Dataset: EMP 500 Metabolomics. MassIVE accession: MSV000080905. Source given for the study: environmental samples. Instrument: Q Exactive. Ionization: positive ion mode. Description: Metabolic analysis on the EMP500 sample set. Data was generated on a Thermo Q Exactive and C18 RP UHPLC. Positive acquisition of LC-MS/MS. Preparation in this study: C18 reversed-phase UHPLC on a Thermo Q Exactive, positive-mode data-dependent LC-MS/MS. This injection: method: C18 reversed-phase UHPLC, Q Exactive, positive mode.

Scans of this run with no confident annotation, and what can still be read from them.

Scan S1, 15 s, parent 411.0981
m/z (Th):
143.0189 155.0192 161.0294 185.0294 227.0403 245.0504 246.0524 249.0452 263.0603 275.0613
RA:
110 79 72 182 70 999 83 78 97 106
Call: Candidate ion formulas, none certain: C15H24ClN2O7S+ (score 0.11, explains 100%). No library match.

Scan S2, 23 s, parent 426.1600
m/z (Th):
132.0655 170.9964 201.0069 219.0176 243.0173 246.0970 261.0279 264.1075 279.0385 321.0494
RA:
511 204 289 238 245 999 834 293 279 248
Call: Losses from the precursor: C6H10O5 to 264.1075, C6H12O6 to 246.0970. Low-mass fragments fit 132.0655 C5H10NO3+. No confident formula. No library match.

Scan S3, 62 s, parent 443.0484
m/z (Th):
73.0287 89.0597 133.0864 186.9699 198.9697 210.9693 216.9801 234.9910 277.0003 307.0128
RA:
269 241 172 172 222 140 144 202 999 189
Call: Low-mass fragments fit 89.0597 C4H9O2+, 73.0287 C3H5O2+. No confident formula. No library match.

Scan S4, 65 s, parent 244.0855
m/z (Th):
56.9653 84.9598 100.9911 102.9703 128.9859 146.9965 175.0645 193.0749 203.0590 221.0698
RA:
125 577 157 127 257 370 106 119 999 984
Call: Probably not a sample metabolite as such: calcium adduct ion, CaC9H18NO4+. (p = 0.80)

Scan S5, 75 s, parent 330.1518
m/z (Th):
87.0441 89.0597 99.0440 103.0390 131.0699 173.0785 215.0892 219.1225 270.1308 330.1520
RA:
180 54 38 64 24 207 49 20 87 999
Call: Best ion formula, uncertain: C13H25NNaO7+. This ion alone may not settle the call. (p = 0.71).
Peak formulas, by exact mass: m/z 87.0441 C4H7O2+; m/z 89.0597 C4H9O2+; m/z 99.0440 C5H7O2+; m/z 103.0390 C4H7O3+; m/z 131.0699 C6H11O3+; m/z 173.0785 C6H14NaO4+; m/z 215.0892 C8H16NaO5+; m/z 219.1225 C10H19O5+; m/z 270.1308 C11H21NNaO5+ (loss of C2H4O2); m/z 330.1520 C13H25NNaO7+ (precursor)

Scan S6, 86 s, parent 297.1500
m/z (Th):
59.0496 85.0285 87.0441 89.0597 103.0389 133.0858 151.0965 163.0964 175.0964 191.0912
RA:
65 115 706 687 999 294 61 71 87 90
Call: Probably not a sample metabolite as such: magnesium adduct ion, MgC10H24N3O4Na+. (p = 0.57)

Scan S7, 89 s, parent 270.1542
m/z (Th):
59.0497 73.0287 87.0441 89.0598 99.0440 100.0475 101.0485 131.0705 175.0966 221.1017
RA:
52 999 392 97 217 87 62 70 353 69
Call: Candidate ion formulas, none certain: C10H24NO7+ (score 0.70, explains 79%). If right, neutral C10H20O7, [M+NH4]+. Under C10H24NO7+: main product ions: 221.1017 C9H17O6+, 175.0966 C8H15O4+, 131.0705 C6H11O3+, 99.0440 C5H7O2+, 89.0598 C4H9O2+, 87.0441 C4H7O2+, 73.0287 C3H5O2+, 59.0497 C3H7O+. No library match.

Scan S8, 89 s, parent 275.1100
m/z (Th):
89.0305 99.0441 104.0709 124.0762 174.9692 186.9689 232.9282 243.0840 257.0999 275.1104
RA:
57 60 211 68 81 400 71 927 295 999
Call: Losses from the precursor: H2O to 257.0999, CH4O to 243.0840. Low-mass fragments fit 124.0762 C7H10NO+, 104.0709 C4H10NO2+, 99.0441 C5H7O2+. No confident formula. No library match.

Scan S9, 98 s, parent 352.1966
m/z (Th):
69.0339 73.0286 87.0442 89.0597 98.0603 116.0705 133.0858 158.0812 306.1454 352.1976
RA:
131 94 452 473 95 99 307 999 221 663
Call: C15H30NO8+; most likely C15H29NO8 as [M+H]+. No structure assigned. (p = 0.74).
Peak formulas, by exact mass: m/z 69.0339 C4H5O+; m/z 73.0286 C3H5O2+; m/z 87.0442 C4H7O2+; m/z 89.0597 C4H9O2+; m/z 98.0603 C5H8NO+; m/z 116.0705 C5H10NO2+; m/z 158.0812 C7H12NO3+; m/z 352.1976 C15H30NO8+ (precursor)

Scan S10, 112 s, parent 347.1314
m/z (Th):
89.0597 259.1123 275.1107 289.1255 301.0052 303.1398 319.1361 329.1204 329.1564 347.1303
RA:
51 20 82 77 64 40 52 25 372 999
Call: The ion is C13H24NaO9+. A better scan would help confirm this.

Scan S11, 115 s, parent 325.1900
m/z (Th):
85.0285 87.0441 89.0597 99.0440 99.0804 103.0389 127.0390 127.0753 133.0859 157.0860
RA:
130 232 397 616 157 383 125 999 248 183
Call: Low-mass fragments fit 127.0753 C7H11O2+, 103.0389 C4H7O3+, 99.0804 C6H11O+, 99.0440 C5H7O2+, 89.0597 C4H9O2+, 87.0441 C4H7O2+, 85.0285 C4H5O2+. No confident formula. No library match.

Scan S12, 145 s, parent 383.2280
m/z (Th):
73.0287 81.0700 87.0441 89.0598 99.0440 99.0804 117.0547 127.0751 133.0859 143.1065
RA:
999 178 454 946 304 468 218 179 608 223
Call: Candidate ion formulas, none certain: C17H35O9+ (score 0.77, explains 94%). If right, neutral C17H34O9, [M+H]+. Under C17H35O9+: peaks explained: 143.1065 C8H15O2+, 127.0751 C7H11O2+, 117.0547 C5H9O3+, 99.0804 C6H11O+, 99.0440 C5H7O2+, 89.0598 C4H9O2+, 87.0441 C4H7O2+, 81.0700 C6H9+, 73.0287 C3H5O2+. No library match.

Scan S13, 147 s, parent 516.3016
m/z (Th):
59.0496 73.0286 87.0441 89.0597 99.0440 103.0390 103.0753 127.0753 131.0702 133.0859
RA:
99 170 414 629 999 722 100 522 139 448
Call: Best ion formula, uncertain: C22H46NO12+. (p = 0.59).
Peak formulas, by exact mass: m/z 59.0496 C3H7O+; m/z 73.0286 C3H5O2+; m/z 87.0441 C4H7O2+; m/z 89.0597 C4H9O2+; m/z 99.0440 C5H7O2+; m/z 103.0390 C4H7O3+; m/z 103.0753 C5H11O2+; m/z 127.0753 C7H11O2+; m/z 131.0702 C6H11O3+

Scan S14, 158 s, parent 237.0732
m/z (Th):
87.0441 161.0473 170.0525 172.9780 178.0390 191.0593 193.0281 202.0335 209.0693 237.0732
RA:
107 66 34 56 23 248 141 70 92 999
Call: Best ion formula, uncertain: C10H14NaO5+. This ion alone may not settle the call.

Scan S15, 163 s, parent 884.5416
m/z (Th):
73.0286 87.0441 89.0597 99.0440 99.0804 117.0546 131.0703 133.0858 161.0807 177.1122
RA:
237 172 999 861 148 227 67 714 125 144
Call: Low-mass fragments fit 131.0703 C6H11O3+, 117.0546 C5H9O3+, 99.0804 C6H11O+, 99.0440 C5H7O2+, 89.0597 C4H9O2+, 87.0441 C4H7O2+, 73.0286 C3H5O2+. No confident formula. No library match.
